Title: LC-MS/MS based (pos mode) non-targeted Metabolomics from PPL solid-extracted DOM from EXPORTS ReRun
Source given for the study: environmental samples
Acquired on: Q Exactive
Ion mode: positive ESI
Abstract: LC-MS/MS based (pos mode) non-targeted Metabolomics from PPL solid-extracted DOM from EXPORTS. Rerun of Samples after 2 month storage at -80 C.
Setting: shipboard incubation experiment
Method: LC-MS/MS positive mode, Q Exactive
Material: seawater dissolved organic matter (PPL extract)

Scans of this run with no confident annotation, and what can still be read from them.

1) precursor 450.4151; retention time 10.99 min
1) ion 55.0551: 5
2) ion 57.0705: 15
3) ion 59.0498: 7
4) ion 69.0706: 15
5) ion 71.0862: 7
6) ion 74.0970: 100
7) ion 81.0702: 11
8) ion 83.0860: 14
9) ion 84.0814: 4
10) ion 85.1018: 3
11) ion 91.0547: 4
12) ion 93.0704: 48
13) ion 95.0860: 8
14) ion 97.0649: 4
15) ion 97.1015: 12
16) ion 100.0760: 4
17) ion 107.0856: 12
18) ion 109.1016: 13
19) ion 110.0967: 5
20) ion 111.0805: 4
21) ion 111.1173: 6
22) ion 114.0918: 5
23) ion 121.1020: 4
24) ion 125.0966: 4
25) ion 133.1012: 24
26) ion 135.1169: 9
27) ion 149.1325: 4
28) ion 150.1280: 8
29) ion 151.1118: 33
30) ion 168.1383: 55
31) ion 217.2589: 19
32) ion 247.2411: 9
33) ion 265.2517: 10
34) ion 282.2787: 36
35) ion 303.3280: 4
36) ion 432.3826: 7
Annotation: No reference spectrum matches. No confident formula. Low-mass fragments fit 168.1383 C10H18NO+, 151.1118 C10H15O+, 150.1280 C10H16N+, 135.1169 C10H15+, 133.1012 C10H13+, 114.0918 C6H12NO+, 111.1173 C8H15+, 110.0967 C7H12N+, 109.1016 C8H13+, 107.0856 C8H11+, 97.1015 C7H13+, 95.0860 C7H11+, 93.0704 C7H9+, 83.0860 C6H11+, 81.0702 C6H9+, 74.0970 C4H12N+.

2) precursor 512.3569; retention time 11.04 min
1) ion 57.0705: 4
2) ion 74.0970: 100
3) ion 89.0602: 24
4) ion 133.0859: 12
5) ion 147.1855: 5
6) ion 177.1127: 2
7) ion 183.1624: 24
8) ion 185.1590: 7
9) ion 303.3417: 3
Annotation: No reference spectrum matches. Tentative formulas, best first: C28H50NO7+, score 0.26. Low-mass fragments fit 133.0859 C6H13O3+, 89.0602 C4H9O2+, 74.0970 C4H12N+.

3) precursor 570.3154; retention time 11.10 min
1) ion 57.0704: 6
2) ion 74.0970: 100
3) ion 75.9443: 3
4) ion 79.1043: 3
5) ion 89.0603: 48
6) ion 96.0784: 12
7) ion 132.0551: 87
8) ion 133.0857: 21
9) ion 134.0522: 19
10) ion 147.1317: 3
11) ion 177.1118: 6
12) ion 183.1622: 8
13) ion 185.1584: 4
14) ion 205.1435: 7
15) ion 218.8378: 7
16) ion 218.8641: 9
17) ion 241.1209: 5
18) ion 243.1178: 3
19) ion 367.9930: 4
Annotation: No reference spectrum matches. Tentative formulas, best first: C27H50NNaO8P+, score 0.49. Low-mass fragments fit 89.0603 C4H9O2+, 74.0970 C4H12N+, 57.0704 C4H9+.

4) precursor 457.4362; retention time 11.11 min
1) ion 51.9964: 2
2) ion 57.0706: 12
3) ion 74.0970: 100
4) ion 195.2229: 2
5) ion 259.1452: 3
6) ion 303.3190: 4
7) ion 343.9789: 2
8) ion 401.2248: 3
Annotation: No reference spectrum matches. Tentative formulas, best first: C27H57N2O3+, score 0.42. Low-mass fragments fit 74.0970 C4H12N+.

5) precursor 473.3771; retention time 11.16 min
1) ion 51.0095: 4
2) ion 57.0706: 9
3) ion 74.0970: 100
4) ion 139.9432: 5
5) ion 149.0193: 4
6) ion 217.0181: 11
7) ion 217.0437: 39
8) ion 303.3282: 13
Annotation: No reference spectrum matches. Tentative formulas, best first: C26H53N2O3S+, score 0.21. Low-mass fragments fit 74.0970 C4H12N+.

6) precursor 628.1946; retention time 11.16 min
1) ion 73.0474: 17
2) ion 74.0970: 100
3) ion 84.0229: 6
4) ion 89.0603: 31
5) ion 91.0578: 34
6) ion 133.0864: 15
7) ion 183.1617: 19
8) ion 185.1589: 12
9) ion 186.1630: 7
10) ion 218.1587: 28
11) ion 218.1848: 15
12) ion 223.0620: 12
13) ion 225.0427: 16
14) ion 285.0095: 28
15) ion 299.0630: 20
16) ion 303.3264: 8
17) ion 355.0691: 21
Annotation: Reads as siloxane background ion. Estimated probability 0.95.

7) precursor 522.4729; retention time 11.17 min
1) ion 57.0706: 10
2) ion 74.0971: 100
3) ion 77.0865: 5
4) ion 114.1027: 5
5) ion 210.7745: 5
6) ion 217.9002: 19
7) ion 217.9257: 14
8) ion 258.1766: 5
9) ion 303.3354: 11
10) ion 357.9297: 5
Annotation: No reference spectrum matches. No confident formula. Low-mass fragments fit 114.1027 C5H12N3+, 74.0971 C4H12N+.

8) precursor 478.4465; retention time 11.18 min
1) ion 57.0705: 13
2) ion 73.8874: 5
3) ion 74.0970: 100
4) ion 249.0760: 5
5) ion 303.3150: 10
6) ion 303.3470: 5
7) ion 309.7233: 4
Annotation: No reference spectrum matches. No confident formula. Low-mass fragments fit 74.0970 C4H12N+, 57.0705 C4H9+.

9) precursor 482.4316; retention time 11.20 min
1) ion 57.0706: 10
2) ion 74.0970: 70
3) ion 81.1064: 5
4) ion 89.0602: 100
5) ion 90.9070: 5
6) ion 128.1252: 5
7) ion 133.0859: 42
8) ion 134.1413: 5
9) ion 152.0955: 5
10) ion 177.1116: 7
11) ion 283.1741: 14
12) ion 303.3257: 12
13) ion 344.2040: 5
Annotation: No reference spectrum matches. No confident formula. Low-mass fragments fit 133.0859 C6H13O3+, 89.0602 C4H9O2+, 74.0970 C4H12N+.

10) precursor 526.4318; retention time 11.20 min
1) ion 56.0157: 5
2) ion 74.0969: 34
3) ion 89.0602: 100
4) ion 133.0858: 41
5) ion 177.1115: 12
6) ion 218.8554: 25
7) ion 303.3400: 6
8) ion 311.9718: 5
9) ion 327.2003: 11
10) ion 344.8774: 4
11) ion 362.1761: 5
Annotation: Composition C27H60NO8+; not identified further. Likely class: Organooxygen compounds. This scan alone may not settle the call. Estimated probability 0.97.

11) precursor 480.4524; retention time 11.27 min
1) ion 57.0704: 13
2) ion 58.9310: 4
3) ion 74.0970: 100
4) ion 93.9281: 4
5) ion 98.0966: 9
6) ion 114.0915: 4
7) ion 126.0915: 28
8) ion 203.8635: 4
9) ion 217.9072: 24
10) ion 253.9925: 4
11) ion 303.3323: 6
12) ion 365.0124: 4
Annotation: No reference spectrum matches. Tentative formulas, best first: C29H58N3O2+, score 0.52. Top candidate: [M+H]+ of C29H57N3O2. Assuming C29H58N3O2+: main product ions: 126.0915 C7H12NO+, 114.0915 C6H12NO+, 98.0966 C6H12N+, 74.0970 C4H12N+, 57.0704 C4H9+.

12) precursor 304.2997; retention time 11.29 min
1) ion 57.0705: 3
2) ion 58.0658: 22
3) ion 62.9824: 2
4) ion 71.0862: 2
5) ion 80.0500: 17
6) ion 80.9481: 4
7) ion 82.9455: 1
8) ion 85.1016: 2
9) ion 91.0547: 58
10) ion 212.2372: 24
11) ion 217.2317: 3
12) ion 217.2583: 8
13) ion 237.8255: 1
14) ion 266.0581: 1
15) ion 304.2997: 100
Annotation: Tentatively Benzododecinium, CCCCCCCCCCCC[N+](C)(C)Cc1ccccc1 or a related isomer (C21H38N, [M]+). Estimated probability 0.69.
Assigned peaks: 57.0705: C4H9+ | 58.0658: C3H8N+ | 80.0500: C5H6N+ | 91.0547: C7H7+ | 212.2372: C14H30N+ (C7H8 lost) | 304.2997: precursor
Chance of each structure for C21H38N [M]+: Benzododecinium, CCCCCCCCCCCC[N+](C)(C)Cc1ccccc1 (69%) | Cetylpyridinium, CCCCCCCCCCCCCCCC[n+]1ccccc1 (6%) | something else (25%)

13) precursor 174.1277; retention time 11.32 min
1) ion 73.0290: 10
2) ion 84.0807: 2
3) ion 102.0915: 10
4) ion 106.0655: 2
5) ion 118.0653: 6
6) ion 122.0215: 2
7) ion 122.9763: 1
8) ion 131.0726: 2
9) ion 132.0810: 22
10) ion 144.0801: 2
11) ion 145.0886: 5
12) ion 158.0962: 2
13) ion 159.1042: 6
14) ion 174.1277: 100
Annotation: [M+H]+ of C12H15N, probably 2,2,4-Trimethyl-1,2-dihydroquinoline, CC1=CC(C)(C)Nc2ccccc21. Likely class: Quinolines and derivatives. Estimated probability 0.76.
Assigned peaks: 84.0807: C5H10N+ (C7H6 lost) | 106.0655: C7H8N+ (C5H8 lost) | 118.0653: C8H8N+ (C4H8 lost) | 132.0810: C9H10N+ (C3H6 lost) | 144.0801: C10H10N+ (C2H6 lost) | 145.0886: C10H11N+• | 158.0962: C11H12N+ (CH4 lost) | 159.1042: C11H13N+• | 174.1277: precursor
Chance of each structure for C12H15N [M+H]+: 2,2,4-Trimethyl-1,2-dihydroquinoline, CC1=CC(C)(C)Nc2ccccc21 (76%) | something else (24%)

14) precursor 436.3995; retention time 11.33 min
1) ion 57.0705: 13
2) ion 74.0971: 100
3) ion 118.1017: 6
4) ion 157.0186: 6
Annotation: Composition C24H54NO5+; not identified further. Likely class: Organooxygen compounds. This scan alone may not settle the call. Estimated probability 0.97.
Assigned peaks: 57.0705: C4H9+

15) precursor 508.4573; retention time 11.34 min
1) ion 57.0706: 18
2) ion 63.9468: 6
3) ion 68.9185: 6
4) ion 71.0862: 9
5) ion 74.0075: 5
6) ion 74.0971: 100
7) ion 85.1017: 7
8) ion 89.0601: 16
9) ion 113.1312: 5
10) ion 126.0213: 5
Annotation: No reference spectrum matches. No confident formula. Low-mass fragments fit 89.0601 C4H9O2+, 85.1017 C6H13+, 74.0971 C4H12N+.

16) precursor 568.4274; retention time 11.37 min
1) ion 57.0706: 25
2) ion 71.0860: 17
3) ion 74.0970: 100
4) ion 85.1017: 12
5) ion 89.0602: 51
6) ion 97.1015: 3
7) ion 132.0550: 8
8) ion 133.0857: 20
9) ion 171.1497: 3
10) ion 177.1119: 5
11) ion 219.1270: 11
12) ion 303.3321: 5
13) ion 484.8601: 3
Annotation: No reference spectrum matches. No confident formula. Low-mass fragments fit 133.0857 C6H13O3+, 89.0602 C4H9O2+, 85.1017 C6H13+, 74.0970 C4H12N+, 71.0860 C5H11+.
